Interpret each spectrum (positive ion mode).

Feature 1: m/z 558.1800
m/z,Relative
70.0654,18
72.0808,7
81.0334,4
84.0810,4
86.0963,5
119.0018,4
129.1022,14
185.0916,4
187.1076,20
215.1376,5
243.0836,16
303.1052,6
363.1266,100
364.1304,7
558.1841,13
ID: By mass alone: 129.1022 C6H13N2O+, 86.0963 C5H12N+, 72.0808 C4H10N+, 70.0654 C4H8N+. tR 1.8 min.

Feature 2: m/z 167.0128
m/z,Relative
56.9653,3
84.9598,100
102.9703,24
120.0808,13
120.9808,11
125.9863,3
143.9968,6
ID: Probably not a sample metabolite as such: calcium adduct ion, CaC5H7N2O2+. tR 1.8 min.

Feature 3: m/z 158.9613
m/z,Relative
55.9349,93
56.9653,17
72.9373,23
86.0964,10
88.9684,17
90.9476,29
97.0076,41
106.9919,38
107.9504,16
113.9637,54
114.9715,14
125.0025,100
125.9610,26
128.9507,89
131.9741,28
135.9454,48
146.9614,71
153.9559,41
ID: Reads as inorganic or metal-containing ion. tR 1.9 min.

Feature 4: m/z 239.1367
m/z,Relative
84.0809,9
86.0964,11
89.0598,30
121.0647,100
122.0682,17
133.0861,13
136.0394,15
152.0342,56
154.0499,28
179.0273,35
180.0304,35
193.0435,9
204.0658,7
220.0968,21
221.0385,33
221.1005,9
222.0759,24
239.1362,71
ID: Ion formula C10H20N2NaO3+; adduct and structure open. This ion alone may not settle the call. tR 1.9 min.

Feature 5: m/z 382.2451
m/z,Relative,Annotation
72.0810,5,C4H10N+
84.0809,5,C5H10N+
86.0965,16,C5H12N+
110.0713,100,C5H8N3+
118.0862,5,C5H12NO2+
136.0757,13,C8H10NO+
138.0664,8,C6H8N3O+
178.1338,16,C10H16N3+
192.1021,10,C11H14NO2+
211.1079,5,C10H15N2O3+
223.1554,47,C11H19N4O+
237.1240,5,C12H17N2O3+
245.1859,5,C12H25N2O3+
251.1501,46,C12H19N4O2+
252.1534,4,
282.1422,9,
346.2238,5,C18H28N5O2+ (loss of 2 H2O)
382.2450,15,C18H32N5O4+ (precursor)
ID: [M+H]+ of C18H31N5O4; a weak lead is CCC(C)C(NC(=O)C(NC(=O)C(N)Cc1cnc[nH]1)C(C)CC)C(=O)O or something close to it. Likely class: Polypeptides. tR 1.9 min.
Chance of each structure for C18H31N5O4 [M+H]+: CC(C)CC(NC(=O)C(CC(C)C)NC(=O)C(N)Cc1cnc[nH]1)C(=O)O (0.16); CCC(C)C(NC(=O)C(CC(C)C)NC(=O)C(N)Cc1cnc[nH]1)C(=O)O (0.08); CCC(C)C(NC(=O)C(NC(=O)C(N)Cc1cnc[nH]1)C(C)CC)C(=O)O (0.08); CCC(C)C(NC(=O)C(N)Cc1cnc[nH]1)C(=O)NC(CC(C)C)C(=O)O (0.06); something else (0.62)

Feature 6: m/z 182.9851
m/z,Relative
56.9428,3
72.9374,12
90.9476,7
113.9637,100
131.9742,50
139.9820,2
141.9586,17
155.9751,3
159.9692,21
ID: Reads as inorganic or metal-containing ion. tR 1.9 min.

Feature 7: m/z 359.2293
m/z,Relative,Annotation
70.0654,20,C4H8N+
72.0810,70,C4H10N+
83.0604,13,C4H7N2+
84.0444,27,C4H6NO+
86.0965,100,C5H12N+
116.0706,46,C5H10NO2+
118.0862,61,C5H12NO2+
129.0658,15,C5H9N2O2+
129.1022,15,C6H13N2O+
132.1019,51,C6H14NO2+
183.1127,50,C9H15N2O2+
196.1444,54,C10H18N3O+
197.1285,54,C10H17N2O2+
201.1232,45,C9H17N2O3+
214.1551,18,C10H20N3O2+
215.1391,16,C10H19N2O3+
224.1395,20,C11H18N3O2+
341.2186,25,C16H29N4O4+ (loss of H2O)
ID: [M+H]+ of C16H30N4O5; a weak lead is Gln-Val-Leu, CC(C)CC(NC(=O)C(NC(=O)C(N)CCC(N)=O)C(C)C)C(=O)O or something close to it. tR 1.9 min.
Chance of each structure for C16H30N4O5 [M+H]+: Gln-Val-Leu, CC(C)CC(NC(=O)C(NC(=O)C(N)CCC(N)=O)C(C)C)C(=O)O (0.33); Gln-Val-Ile, CCC(C)C(NC(=O)C(NC(=O)C(N)CCC(N)=O)C(C)C)C(=O)O (0.12); something else (0.55)

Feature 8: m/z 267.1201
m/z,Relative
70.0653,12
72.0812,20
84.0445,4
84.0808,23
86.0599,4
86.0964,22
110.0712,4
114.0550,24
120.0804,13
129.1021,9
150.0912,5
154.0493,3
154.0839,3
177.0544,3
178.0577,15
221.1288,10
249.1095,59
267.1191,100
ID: Losses from the precursor: H2O to 249.1095. Tentative formulas, best first: C10H15N6O3+ (80% of fragment height). Top candidate: [M+H]+ of C10H14N6O3. If C10H15N6O3+: main product ions: 249.1095 C10H13N6O2+, 154.0493 C7H8NO3+, 129.1021 C6H13N2O+, 114.0550 C5H8NO2+, 110.0712 C5H8N3+, 86.0964 C5H12N+, 86.0599 C4H8NO+, 84.0808 C5H10N+, 84.0445 C4H6NO+, 72.0812 C4H10N+, 70.0653 C4H8N+. tR 1.9 min.

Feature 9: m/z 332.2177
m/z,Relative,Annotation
72.0810,11,C4H10N+
74.0602,12,C3H8NO+
84.0445,3,
86.0965,23,C5H12N+
101.0709,22,C4H9N2O+
128.1069,4,C7H14NO+
129.1022,4,
137.0835,3,
142.1226,4,
143.1178,7,C7H15N2O+
165.0659,5,C8H9N2O2+
168.0479,4,
173.1285,54,C8H17N2O2+
187.1440,100,C9H19N2O2+
188.1476,5,
201.1232,13,C9H17N2O3+
215.1391,23,C10H19N2O3+
231.1700,4,C11H23N2O3+
ID: Likely formula C15H29N3O5 ([M+H]+, ion C15H30N3O5+). tR 1.9 min.
Chance of each structure for C15H29N3O5 [M+H]+: Thr-Val-Leu, CC(C)CC(NC(=O)C(NC(=O)C(N)C(C)O)C(C)C)C(=O)O (0.20); Thr-Val-Ile, CCC(C)C(NC(=O)C(NC(=O)C(N)C(C)O)C(C)C)C(=O)O (0.14); something else (0.66)

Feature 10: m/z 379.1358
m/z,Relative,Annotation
70.0654,18,C4H8N+
72.0811,6,C4H10N+
84.0809,9,C5H10N+
86.0964,10,C5H12N+
116.0703,4,C5H10NO2+
129.1022,4,C6H13N2O+
204.0883,11,C9H10N5O+
216.0882,100,C10H10N5O+
217.0918,4,
230.1042,9,C11H12N5O+
240.0879,11,C12H10N5O+
242.1039,5,C12H12N5O+
246.0985,14,C11H12N5O2+
258.0992,7,C12H12N5O2+
286.0931,50,C13H12N5O3+ (loss of C2H7NO3)
287.0946,5,
361.1259,5,C15H17N6O5+ (loss of H2O)
379.1363,35,C15H19N6O6+ (precursor)
ID: Likely formula C15H18N6O6 ([M+H]+, ion C15H19N6O6+). tR 1.9 min.
Chance of each structure for C15H18N6O6 [M+H]+: COC(=O)NC(C(=O)O)C(O)Cc1c(C)nc2n(C)c3nc[nH]c3c(=O)n12 (in silico) (0.22); something else (0.78)

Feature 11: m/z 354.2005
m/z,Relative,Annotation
70.0654,18,C4H8N+
72.0811,8,C4H10N+
84.0808,21,C5H10N+
86.0966,12,C5H12N+
110.0716,7,C5H8N3+
116.0703,5,C5H10NO2+
120.0807,8,C8H10N+
136.0758,7,C8H10NO+
142.0475,7,C4H9NNaO3+
187.1442,3,C9H19N2O2+
197.0898,9,C7H14N2NaO3+
211.1056,17,C8H16N2NaO3+
241.1161,15,C9H18N2NaO4+
255.1309,27,C10H20N2NaO4+ (loss of C5H9NO)
291.0970,8,
308.1968,8,
310.1726,31,C13H25N3NaO4+ (loss of C2H4O)
354.2008,100,C15H29N3NaO5+ (precursor)
ID: Likely formula C15H29N3O5 ([M+Na]+, ion C15H29N3NaO5+). This ion alone may not settle the call. tR 1.9 min.

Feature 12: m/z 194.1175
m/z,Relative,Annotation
58.0656,18,C3H8N+
59.0496,7,C3H7O+
89.0598,3,
107.0489,2,
135.0440,57,C8H7O2+ (loss of C3H9N)
136.0475,2,
153.0546,2,
154.0497,2,
194.1175,100,C11H16NO2+ (precursor)
ID: [M]+ of C11H16NO2; best candidate, uncertain: (4-carboxyphenyl)methyl-trimethylazanium, C[N+](C)(C)Cc1ccc(C(=O)O)cc1. tR 1.9 min.
Chance of each structure for C11H16NO2 [M]+: (4-carboxyphenyl)methyl-trimethylazanium, C[N+](C)(C)Cc1ccc(C(=O)O)cc1 (0.56); (3-carboxyphenyl)methyl-trimethylazanium, C[N+](C)(C)Cc1cccc(C(=O)O)c1 (0.06); something else (0.38)

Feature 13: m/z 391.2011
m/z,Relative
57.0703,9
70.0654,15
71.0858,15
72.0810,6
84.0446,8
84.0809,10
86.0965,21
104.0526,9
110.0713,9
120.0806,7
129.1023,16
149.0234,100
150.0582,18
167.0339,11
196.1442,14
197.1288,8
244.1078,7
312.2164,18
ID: By mass alone: 129.1023 C6H13N2O+, 120.0806 C8H10N+, 110.0713 C5H8N3+, 86.0965 C5H12N+, 84.0809 C5H10N+, 84.0446 C4H6NO+, 72.0810 C4H10N+, 71.0858 C5H11+, 70.0654 C4H8N+, 57.0703 C4H9+. Tentative formulas, best first: C16H31N4O5S+ (100% of fragment height). tR 1.9 min.

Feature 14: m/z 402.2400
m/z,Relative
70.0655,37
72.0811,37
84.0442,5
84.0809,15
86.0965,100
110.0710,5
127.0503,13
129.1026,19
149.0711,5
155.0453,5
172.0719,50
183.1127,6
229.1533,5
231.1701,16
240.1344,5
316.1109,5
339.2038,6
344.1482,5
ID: By mass alone: 172.0719 C6H10N3O3+, 155.0453 C6H7N2O3+, 129.1026 C6H13N2O+, 127.0503 C5H7N2O2+, 86.0965 C5H12N+, 84.0809 C5H10N+, 84.0442 C4H6NO+, 72.0811 C4H10N+, 70.0655 C4H8N+. tR 1.9 min.

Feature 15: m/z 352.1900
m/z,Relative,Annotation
69.0702,6,C5H9+
70.0653,12,C4H8N+
72.0809,7,C4H10N+
84.0444,5,C4H6NO+
84.0808,12,C5H10N+
86.0965,100,C5H12N+
110.0711,2,
120.0804,5,C8H10N+
129.1021,9,C6H13N2O+
136.0757,16,C8H10NO+
143.1184,8,C7H15N2O+
165.0547,7,C9H9O3+
170.0814,2,
171.1132,12,C8H15N2O2+
182.0812,16,C9H12NO3+
193.0970,8,C10H13N2O2+
201.1232,5,C9H17N2O3+
239.1033,13,
ID: Best ion formula, uncertain: C14H30N3O5S+. This ion alone may not settle the call. tR 2.0 min.

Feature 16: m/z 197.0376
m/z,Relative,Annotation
70.0654,2,
84.0808,4,
86.0966,4,
108.0444,8,C6H6NO+ (loss of C2H3NOS)
110.0599,5,C6H8NO+ (loss of C2HNOS)
120.0809,2,
136.0393,57,C7H6NO2+ (loss of CH3NS)
137.0425,7,
152.0166,5,C7H6NOS+ (loss of CH3NO)
152.0704,6,
154.0498,8,
178.0499,82,
179.0274,100,C8H7N2OS+ (loss of H2O)
179.0516,18,
180.0348,8,
197.0380,48,C8H9N2O2S+ (precursor)
ID: Best ion formula, uncertain: C8H9N2O2S+. tR 2.0 min.

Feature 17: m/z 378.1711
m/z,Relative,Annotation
70.0654,100,C4H8N+
72.0810,11,C4H10N+
75.0554,9,C2H7N2O+
84.0808,18,C5H10N+
86.0964,53,C5H12N+
104.0522,7,C4H10NS+
127.0868,11,C6H11N2O+
129.1023,24,C6H13N2O+
133.0320,5,C5H9O2S+
141.1022,5,C7H13N2O+
150.0579,9,C5H12NO2S+
156.1020,5,C8H14NO2+
169.0609,5,C7H9N2O3+
183.1129,8,C9H15N2O2+
200.1399,11,C9H18N3O2+
201.1233,60,C9H17N2O3+
229.1190,7,C10H17N2O4+
229.1544,12,C11H21N2O3+
ID: Likely formula C15H27N3O6S ([M+H]+, ion C15H28N3O6S+). tR 2.0 min.
Chance of each structure for C15H27N3O6S [M+H]+: Ile-Asp-Met, CCC(C)C(N)C(=O)NC(CC(=O)O)C(=O)NC(CCSC)C(=O)O (0.07); Leu-Asp-Met, CSCCC(NC(=O)C(CC(=O)O)NC(=O)C(N)CC(C)C)C(=O)O (0.04); something else (0.89)

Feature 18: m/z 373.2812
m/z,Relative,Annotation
70.0655,9,C4H8N+
72.0810,16,C4H10N+
84.0445,4,
84.0809,69,C5H10N+
86.0965,24,C5H12N+
101.0709,2,
101.1073,8,C5H13N2+
102.0548,4,
116.0706,3,
120.0808,4,
129.1022,100,C6H13N2O+
130.1056,3,
154.0495,4,
197.1647,8,C11H21N2O+
224.1755,4,
242.1863,7,C12H24N3O2+
245.1855,4,
373.2809,22,C18H37N4O4+ (precursor)
ID: [M+H]+ of C18H36N4O4; a weak lead is Lys-Ile-Leu, CCC(C)C(NC(=O)C(N)CCCCN)C(=O)NC(CC(C)C)C(=O)O or something close to it. Likely class: Polypeptides. tR 2.0 min.

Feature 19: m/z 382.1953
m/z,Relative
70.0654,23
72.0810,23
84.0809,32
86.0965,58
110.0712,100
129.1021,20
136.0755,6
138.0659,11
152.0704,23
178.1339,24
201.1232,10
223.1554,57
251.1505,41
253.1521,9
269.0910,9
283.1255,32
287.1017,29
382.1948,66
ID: By mass alone: 152.0704 C8H10NO2+, 138.0659 C6H8N3O+, 136.0755 C8H10NO+, 129.1021 C6H13N2O+, 110.0712 C5H8N3+, 86.0965 C5H12N+, 84.0809 C5H10N+, 72.0810 C4H10N+, 70.0654 C4H8N+. tR 2.0 min.

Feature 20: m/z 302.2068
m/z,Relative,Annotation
72.0810,9,C4H10N+
86.0965,96,C5H12N+
87.0997,3,
118.0862,7,C5H12NO2+
157.1336,100,C8H17N2O+
158.1376,4,
185.1284,33,C9H17N2O2+
231.1703,5,C11H23N2O3+ (loss of C3H5NO)
ID: [M+H]+ of C14H27N3O4; a weak lead is Ala-Ile-Val, CCC(C)C(NC(=O)C(C)N)C(=O)NC(C(=O)O)C(C)C or something close to it. tR 2.0 min.
Chance of each structure for C14H27N3O4 [M+H]+: Ala-Ile-Val, CCC(C)C(NC(=O)C(C)N)C(=O)NC(C(=O)O)C(C)C (0.59); Ala-Leu-Val, CC(C)CC(NC(=O)C(C)N)C(=O)NC(C(=O)O)C(C)C (0.06); something else (0.35)

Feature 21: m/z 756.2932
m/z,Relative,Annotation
85.0285,65,C4H5O2+
97.0283,14,C5H5O2+
101.0598,28,C5H9O2+
127.0388,13,C6H7O3+
143.0703,100,C7H11O3+
145.0495,13,C6H9O4+
154.0499,71,C7H8NO3+
161.0810,17,C7H13O4+
166.0497,21,C8H8NO3+
178.0497,36,C9H8NO3+
196.0604,52,C9H10NO4+
208.0605,15,C10H10NO4+
220.0604,20,C11H10NO4+
232.0602,12,C12H10NO4+
262.0708,18,C13H12NO5+
280.0816,30,C13H14NO6+
298.0915,79,C13H16NO7+
316.1024,67,C13H18NO8+
ID: Best ion formula, uncertain: C31H50NO20+. tR 2.0 min.

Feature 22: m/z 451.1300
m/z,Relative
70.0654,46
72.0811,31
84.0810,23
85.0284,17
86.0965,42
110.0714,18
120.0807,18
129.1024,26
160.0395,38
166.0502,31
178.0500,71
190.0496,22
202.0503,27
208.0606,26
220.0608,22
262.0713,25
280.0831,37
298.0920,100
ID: Tentative formulas, best first: C15H23N4O12+ (94% of fragment height). Top candidate: [M+H]+ of C15H22N4O12. If C15H23N4O12+: main product ions: 298.0920 C13H16NO7+, 262.0713 C13H12NO5+, 220.0608 C11H10NO4+, 208.0606 C10H10NO4+, 202.0503 C11H8NO3+, 190.0496 C10H8NO3+, 178.0500 C9H8NO3+, 166.0502 C8H8NO3+, 160.0395 C9H6NO2+, 129.1024 C6H13N2O+, 120.0807 C8H10N+, 110.0714 C5H8N3+, 86.0965 C5H12N+, 85.0284 C4H5O2+, 84.0810 C5H10N+, 72.0811 C4H10N+, 70.0654 C4H8N+. tR 2.0 min.

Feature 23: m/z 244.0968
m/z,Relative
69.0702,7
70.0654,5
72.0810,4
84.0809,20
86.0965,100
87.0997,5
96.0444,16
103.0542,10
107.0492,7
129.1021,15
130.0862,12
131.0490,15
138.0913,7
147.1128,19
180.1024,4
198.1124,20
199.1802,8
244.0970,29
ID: Best ion formula, uncertain: C14H14NO3+. tR 2.1 min.

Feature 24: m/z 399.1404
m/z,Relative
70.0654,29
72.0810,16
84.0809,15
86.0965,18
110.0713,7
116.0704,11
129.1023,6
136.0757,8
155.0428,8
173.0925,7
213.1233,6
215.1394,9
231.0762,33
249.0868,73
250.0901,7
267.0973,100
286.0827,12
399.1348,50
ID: Losses from the precursor: C5H8O4 to 267.0973. By mass alone: 173.0925 C7H13N2O3+, 136.0757 C8H10NO+, 129.1023 C6H13N2O+, 116.0704 C5H10NO2+, 110.0713 C5H8N3+, 86.0965 C5H12N+, 84.0809 C5H10N+, 72.0810 C4H10N+, 70.0654 C4H8N+. Tentative formulas, best first: C17H23N2O9+ (90% of fragment height). tR 2.1 min.

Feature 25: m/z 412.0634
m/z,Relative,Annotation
70.0654,21,C4H8N+
72.0810,8,C4H10N+
84.0808,13,C5H10N+
85.0286,9,C4H5O2+
86.0965,15,C5H12N+
103.0390,13,C4H7O3+
127.0391,14,C6H7O3+
136.0755,16,C8H10NO+
137.0835,31,C8H11NO+•
154.0863,17,C8H12NO2+
165.0659,44,C8H9N2O2+
168.0478,55,C8H10NOS+
267.1241,12,
299.1254,12,C16H17N3O3+•
309.1355,9,
332.1061,100,C16H18N3O3S+ (loss of SO3)
333.1091,9,
412.0665,10,C16H18N3O6S2+ (precursor)
ID: Best ion formula, uncertain: C16H18N3O6S2+. This scan alone may not settle the call. tR 2.2 min.
Chance of each structure for C16H17N3O6S2 [M+H]+: COc1c(C)cnc(CS(=O)c2nc3ccc(OS(=O)(=O)O)cc3[nH]2)c1C (in silico) (0.13); something else (0.87)

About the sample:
Organism or sample type: Homo sapiens
Instrument: Q Exactive
Preparation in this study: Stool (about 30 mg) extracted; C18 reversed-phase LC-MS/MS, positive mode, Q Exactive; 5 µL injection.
Material: feces
Clinical group: inflammatory bowel disease
Method: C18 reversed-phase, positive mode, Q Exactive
Study: SEED - Hyperbaric
Tags: stool
